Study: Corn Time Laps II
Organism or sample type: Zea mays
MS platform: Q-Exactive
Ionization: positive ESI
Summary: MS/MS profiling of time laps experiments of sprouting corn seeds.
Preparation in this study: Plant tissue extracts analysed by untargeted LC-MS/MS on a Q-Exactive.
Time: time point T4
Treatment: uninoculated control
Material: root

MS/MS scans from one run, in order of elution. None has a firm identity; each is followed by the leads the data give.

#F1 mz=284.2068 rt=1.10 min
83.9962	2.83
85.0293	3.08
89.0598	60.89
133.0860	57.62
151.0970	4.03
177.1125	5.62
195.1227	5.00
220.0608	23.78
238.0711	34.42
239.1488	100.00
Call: [M+NH4]+ of C12H26O6; best candidate, uncertain: 3,6,9,12,15-Pentaoxaheptadecan-1-ol, CCOCCOCCOCCOCCOCCO. Likely class: Organooxygen compounds.
Peak assignments: 89.0598: C4H9O2+; 133.0860: C6H13O3+; 151.0970: C6H15O4+; 195.1227: C8H19O5+ loss of C4H11NO; 239.1488: C10H23O6+ loss of C2H7N
Ranked candidates for C12H26O6 [M+NH4]+: 3,6,9,12,15-Pentaoxaheptadecan-1-ol, CCOCCOCCOCCOCCOCCO (0.52); not listed (0.48)

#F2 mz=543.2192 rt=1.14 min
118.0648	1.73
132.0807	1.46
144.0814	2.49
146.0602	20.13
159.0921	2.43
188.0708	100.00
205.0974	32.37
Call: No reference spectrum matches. Tentative formulas, best first: C24H35N2O12+ 0.32.

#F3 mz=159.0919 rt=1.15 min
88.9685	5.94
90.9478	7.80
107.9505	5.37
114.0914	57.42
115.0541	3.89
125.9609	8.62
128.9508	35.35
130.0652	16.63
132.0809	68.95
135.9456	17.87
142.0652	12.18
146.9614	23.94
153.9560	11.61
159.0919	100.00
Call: Ion formula C10H11N2+; adduct and structure open.

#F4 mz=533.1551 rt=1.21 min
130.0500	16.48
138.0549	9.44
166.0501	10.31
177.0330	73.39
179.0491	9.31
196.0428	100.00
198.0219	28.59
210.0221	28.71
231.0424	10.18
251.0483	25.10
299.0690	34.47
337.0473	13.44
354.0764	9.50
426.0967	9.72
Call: Likely formula C20H28N4O11S ([M+H]+, ion C20H29N4O11S+). Likely class: Carboxylic acids and derivatives.
Peak assignments: 130.0500: C5H8NO3+; 138.0549: C7H8NO2+; 166.0501: C8H8NO3+; 196.0428: C9H10NO2S+; 198.0219: C8H8NO3S+; 210.0221: C9H8NO3S+; 299.0690: C12H15N2O5S+; 426.0967: C17H20N3O8S+

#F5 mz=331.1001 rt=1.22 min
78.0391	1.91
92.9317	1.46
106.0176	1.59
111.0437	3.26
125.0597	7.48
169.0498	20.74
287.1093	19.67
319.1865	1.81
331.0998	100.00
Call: Best ion formula, uncertain: C12H20NaO9+.
Peak assignments: 111.0437: C6H7O2+; 125.0597: C7H9O2+; 169.0498: C8H9O4+; 287.1093: C11H20NaO7+ loss of CO2; 331.0998: C12H20NaO9+ (precursor)

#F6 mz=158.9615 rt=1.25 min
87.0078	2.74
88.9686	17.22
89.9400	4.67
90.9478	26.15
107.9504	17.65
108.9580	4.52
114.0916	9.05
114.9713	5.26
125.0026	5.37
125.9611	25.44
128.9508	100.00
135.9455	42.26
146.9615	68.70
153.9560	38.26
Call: Likely inorganic or metal-containing ion.

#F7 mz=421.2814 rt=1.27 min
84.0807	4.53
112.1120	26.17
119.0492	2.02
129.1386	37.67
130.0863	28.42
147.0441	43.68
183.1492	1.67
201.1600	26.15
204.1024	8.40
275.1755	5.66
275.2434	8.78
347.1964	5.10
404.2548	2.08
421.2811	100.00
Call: Likely formula C22H36N4O4 ([M+H]+, ion C22H37N4O4+).
Peak assignments: 84.0807: C5H10N+; 112.1120: C7H14N+; 119.0492: C8H7O+; 129.1386: C7H17N2+; 130.0863: C6H12NO2+; 147.0441: C9H7O2+; 201.1600: C10H21N2O2+; 204.1024: C12H14NO2+; 275.1755: C16H23N2O2+; 275.2434: C13H31N4O2+; 347.1964: C19H27N2O4+ loss of C3H10N2; 404.2548: C22H34N3O4+ loss of NH3; 421.2811: C22H37N4O4+ (precursor)

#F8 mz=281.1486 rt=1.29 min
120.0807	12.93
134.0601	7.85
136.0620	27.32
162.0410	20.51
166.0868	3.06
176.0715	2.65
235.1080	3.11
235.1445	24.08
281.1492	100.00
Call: Likely formula C14H20N2O4 ([M+H]+, ion C14H21N2O4+). A better scan would help confirm this.
Peak assignments: 120.0807: C8H10N+; 134.0601: C8H8NO+; 166.0868: C9H12NO2+; 176.0715: C10H10NO2+; 235.1080: C12H15N2O3+ loss of C2H6O; 235.1445: C13H19N2O2+ loss of CH2O2; 281.1492: C14H21N2O4+ (precursor)

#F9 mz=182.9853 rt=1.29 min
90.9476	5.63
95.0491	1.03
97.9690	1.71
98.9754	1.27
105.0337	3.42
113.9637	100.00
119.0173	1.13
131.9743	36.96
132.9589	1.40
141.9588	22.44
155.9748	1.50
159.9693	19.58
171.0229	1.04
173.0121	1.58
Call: Likely inorganic or metal-containing ion.

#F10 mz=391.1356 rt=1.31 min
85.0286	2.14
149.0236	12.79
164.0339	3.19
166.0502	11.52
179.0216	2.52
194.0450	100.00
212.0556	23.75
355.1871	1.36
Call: Likely DIMBOA + O-Hex, COc1ccc2c(c1)OC(OC1OC(CO)C(O)C(O)C1O)C(=O)N2O or a close isomer (C15H19NO10, [M+NH4]+). Likely class: Organooxygen compounds.
Peak assignments: 149.0236: C8H5O3+; 166.0502: C8H8NO3+; 194.0450: C9H8NO4+; 212.0556: C9H10NO5+
Ranked candidates for C15H19NO10 [M+NH4]+: DIMBOA + O-Hex, COc1ccc2c(c1)OC(OC1OC(CO)C(O)C(O)C1O)C(=O)N2O (0.86); not listed (0.14)

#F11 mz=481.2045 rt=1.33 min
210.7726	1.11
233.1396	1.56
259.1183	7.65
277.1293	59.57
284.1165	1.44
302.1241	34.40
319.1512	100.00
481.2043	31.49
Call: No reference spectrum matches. Tentative formulas, best first: C19H33N2O12+ 0.15. Losses from the precursor: C6H10O5 to 319.1512.

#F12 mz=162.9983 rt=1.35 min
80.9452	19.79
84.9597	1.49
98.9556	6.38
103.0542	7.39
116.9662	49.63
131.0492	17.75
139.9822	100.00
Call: Likely inorganic or metal-containing ion.

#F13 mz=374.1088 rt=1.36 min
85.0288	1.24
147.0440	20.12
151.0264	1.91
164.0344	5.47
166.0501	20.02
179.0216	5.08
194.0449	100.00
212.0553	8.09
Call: Likely DIMBOA + O-Hex, COc1ccc2c(c1)OC(OC1OC(CO)C(O)C(O)C1O)C(=O)N2O or a close isomer (C15H19NO10, [M+H]+). Likely class: Organooxygen compounds.
Peak assignments: 147.0440: C9H7O2+; 164.0344: C8H6NO3+; 166.0501: C8H8NO3+; 194.0449: C9H8NO4+; 212.0553: C9H10NO5+
Ranked candidates for C15H19NO10 [M+H]+: DIMBOA + O-Hex, COc1ccc2c(c1)OC(OC1OC(CO)C(O)C(O)C1O)C(=O)N2O (0.40); COc1ccc2c(c1)OC(O)C(=O)N2OC1OC(CO)C(O)C(O)C1O (0.04); COc1ccc2c(c1)ON(O)C(=O)C2OC1OC(CO)C(O)C(O)C1O (0.03); not listed (0.53)

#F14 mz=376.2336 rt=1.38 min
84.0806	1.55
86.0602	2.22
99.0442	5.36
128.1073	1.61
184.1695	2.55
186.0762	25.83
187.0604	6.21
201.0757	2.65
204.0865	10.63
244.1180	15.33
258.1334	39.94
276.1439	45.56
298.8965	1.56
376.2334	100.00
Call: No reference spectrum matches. Tentative formulas, best first: C18H34NO7+ 0.86. If C18H34NO7+: assigned ions: 276.1439 C12H22NO6+, 258.1334 C12H20NO5+, 244.1180 C11H18NO5+, 204.0865 C8H14NO5+, 201.0757 C9H13O5+, 187.0604 C8H11O5+, 186.0762 C8H12NO4+, 184.1695 C11H22NO+, 99.0442 C5H7O2+.

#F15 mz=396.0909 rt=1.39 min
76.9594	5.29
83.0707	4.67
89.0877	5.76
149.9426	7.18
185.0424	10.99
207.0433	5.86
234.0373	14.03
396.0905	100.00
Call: [M+Na]+ of C15H19NO10; a weak lead is DIMBOA + O-Hex, COc1ccc2c(c1)OC(OC1OC(CO)C(O)C(O)C1O)C(=O)N2O or something close to it.
Peak assignments: 185.0424: C6H10NaO5+; 234.0373: C9H9NNaO5+; 396.0905: C15H19NNaO10+ (precursor)
Ranked candidates for C15H19NO10 [M+Na]+: DIMBOA + O-Hex, COc1ccc2c(c1)OC(OC1OC(CO)C(O)C(O)C1O)C(=O)N2O (0.53); COC(=O)CC(C=CC(=O)O)=C(C#N)OC1OC(CO)C(O)C(O)C1O (0.11); not listed (0.36)
